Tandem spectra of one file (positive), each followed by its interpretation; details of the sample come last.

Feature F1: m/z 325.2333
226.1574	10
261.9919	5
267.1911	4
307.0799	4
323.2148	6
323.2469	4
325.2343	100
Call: The ion is C17H34NaO4+. Another ion of the same compound would help confirm this. RT = 389 s

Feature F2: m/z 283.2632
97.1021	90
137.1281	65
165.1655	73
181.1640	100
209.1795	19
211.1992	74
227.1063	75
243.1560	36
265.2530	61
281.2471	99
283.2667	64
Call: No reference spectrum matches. Formula: undetermined. Precursor loses H2O to 265.2530. Small ions: 165.1655 C12H21+, 97.1021 C7H13+. RT = 392 s

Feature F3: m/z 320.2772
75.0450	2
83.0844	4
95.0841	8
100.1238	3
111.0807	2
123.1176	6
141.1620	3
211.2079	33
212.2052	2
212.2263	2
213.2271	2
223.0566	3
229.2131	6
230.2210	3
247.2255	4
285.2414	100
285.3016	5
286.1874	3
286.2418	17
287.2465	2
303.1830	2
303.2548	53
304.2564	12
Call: Probably MG 14:0, C17H34O4, as [M+NH4]+. RT = 393 s.
Assigned peaks: 95.0841: C7H11+ | 123.1176: C9H15+ (loss of C8H23NO4) | 247.2255: C14H31O3+ (loss of C3H7NO) | 285.2414: C17H33O3+ (loss of H2O + NH3) | 303.2548: C17H35O4+ (loss of NH3)

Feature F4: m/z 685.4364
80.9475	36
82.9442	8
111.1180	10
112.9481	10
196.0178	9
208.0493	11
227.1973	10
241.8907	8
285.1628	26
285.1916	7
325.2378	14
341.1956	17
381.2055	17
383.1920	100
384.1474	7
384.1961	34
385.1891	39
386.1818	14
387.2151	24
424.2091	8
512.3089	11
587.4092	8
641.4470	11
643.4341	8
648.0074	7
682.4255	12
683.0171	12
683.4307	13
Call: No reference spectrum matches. Formula: undetermined. Precursor loses CO2 to 641.4470. Small ions: 111.1180 C8H15+. RT = 394 s

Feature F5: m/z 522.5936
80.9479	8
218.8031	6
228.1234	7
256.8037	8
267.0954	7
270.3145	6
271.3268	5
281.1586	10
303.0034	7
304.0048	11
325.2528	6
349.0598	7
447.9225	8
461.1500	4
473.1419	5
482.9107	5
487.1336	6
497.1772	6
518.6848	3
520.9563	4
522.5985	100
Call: Best ion formula, uncertain: C36H76N+. A better scan would help confirm this. RT = 398 s

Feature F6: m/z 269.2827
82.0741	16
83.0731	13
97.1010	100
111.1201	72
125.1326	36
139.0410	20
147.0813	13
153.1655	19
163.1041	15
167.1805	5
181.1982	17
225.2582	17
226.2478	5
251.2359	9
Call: C18H37O+; most likely C18H36O as [M+H]+. No structure assigned. RT = 400 s

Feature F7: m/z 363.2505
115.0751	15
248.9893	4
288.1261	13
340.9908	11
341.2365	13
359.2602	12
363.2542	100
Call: [M+Na]+ of C20H36O4; best candidate, uncertain: Bis(2-ethylhexyl), CCCCC(CC)COC(=O)C=CC(=O)OCC(CC)CCCC. RT = 409 s

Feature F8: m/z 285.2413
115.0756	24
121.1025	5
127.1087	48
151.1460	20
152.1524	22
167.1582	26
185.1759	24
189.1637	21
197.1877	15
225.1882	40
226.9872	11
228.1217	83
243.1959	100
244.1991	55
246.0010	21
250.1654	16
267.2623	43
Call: Best ion formula, uncertain: C17H33O3+. Much of the strong signal is not assigned to this ion. RT = 415 s

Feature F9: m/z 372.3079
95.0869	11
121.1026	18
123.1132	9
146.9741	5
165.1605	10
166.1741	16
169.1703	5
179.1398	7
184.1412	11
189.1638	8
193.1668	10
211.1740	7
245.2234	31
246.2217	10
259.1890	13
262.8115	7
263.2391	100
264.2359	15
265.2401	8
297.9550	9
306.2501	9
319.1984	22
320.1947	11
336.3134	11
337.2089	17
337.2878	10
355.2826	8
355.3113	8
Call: Best ion formula, uncertain: C21H42NO4+. RT = 417 s.
Assigned peaks: 95.0869: C7H11+ | 121.1026: C9H13+ | 189.1638: C14H21+ (loss of C7H21NO4) | 245.2234: C18H29+ (loss of C3H13NO4) | 259.1890: C14H27O4+ (loss of C7H15N) | 263.2391: C18H31O+ (loss of C3H11NO3) | 355.2826: C21H39O4+ (loss of NH3)

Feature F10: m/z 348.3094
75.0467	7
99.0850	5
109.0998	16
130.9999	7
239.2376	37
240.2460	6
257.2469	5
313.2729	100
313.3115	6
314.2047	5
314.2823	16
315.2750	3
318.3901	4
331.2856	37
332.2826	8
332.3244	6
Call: Tentatively the lipid MG 16:0 (C19H38O4, [M+NH4]+). RT = 434 s.
Assigned peaks: 109.0998: C8H13+ | 239.2376: C16H31O+ (loss of C3H11NO3) | 257.2469: C16H33O2+ (loss of C3H9NO2) | 313.2729: C19H37O3+ (loss of H2O + NH3) | 331.2856: C19H39O4+ (loss of NH3) | 332.2826: C18H38NO4+ (loss of CH4)

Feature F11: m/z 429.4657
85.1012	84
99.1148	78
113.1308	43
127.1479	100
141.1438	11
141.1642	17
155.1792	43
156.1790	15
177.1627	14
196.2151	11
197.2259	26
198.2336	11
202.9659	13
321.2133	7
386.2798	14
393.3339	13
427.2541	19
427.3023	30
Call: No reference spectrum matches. Formula: undetermined. Small ions: 155.1792 C11H23+, 141.1642 C10H21+, 127.1479 C9H19+, 113.1308 C8H17+, 99.1148 C7H15+, 85.1012 C6H13+. RT = 441 s

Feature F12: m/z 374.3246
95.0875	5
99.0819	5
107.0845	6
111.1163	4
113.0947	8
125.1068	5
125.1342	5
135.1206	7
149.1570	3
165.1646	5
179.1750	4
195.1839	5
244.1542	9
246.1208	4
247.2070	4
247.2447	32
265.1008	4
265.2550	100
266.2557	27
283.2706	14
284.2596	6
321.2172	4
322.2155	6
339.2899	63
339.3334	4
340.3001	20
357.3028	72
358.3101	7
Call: Probably MG 18:1, C21H40O4, as [M+NH4]+. RT = 443 s.
Assigned peaks: 99.0819: C6H11O+ | 107.0845: C8H11+ | 111.1163: C8H15+ | 113.0947: C7H13O+ | 125.1342: C9H17+ | 165.1646: C12H21+ | 265.2550: C18H33O+ (loss of C3H11NO3) | 284.2596: C17H34NO2+ (loss of C4H10O2) | 339.2899: C21H39O3+ (loss of H2O + NH3) | 357.3028: C21H41O4+ (loss of NH3)

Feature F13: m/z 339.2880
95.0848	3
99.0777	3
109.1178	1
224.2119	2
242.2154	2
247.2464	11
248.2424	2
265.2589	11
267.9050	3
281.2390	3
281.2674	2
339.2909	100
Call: Best ion formula, uncertain: C21H39O3+. Possibly formed in the source. RT = 444 s

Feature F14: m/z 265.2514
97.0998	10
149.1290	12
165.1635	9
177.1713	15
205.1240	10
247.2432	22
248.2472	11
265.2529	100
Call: Best ion formula, uncertain: C18H33O+. Possibly formed in the source. RT = 444 s.
Assigned peaks: 97.0998: C7H13+ (loss of C11H20O) | 165.1635: C12H21+ (loss of C6H12O) | 247.2432: C18H31+ (loss of H2O) | 265.2529: precursor

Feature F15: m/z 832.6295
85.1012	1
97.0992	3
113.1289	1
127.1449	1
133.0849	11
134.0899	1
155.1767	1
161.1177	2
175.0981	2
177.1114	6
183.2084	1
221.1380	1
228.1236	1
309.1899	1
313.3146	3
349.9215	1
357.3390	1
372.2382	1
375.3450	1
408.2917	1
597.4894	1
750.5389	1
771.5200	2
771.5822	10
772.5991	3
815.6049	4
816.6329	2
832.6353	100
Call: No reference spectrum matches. Formula: undetermined. Precursor loses NH3 to 815.6049. Small ions: 97.0992 C7H13+, 85.1012 C6H13+. RT = 472 s

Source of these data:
Instrument: maXis
Preparation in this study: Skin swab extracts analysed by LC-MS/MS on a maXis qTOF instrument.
Material: Jergens body product (lotion)
Run type: standard
Study: skin swabs
Tags: skin swabs, lesions
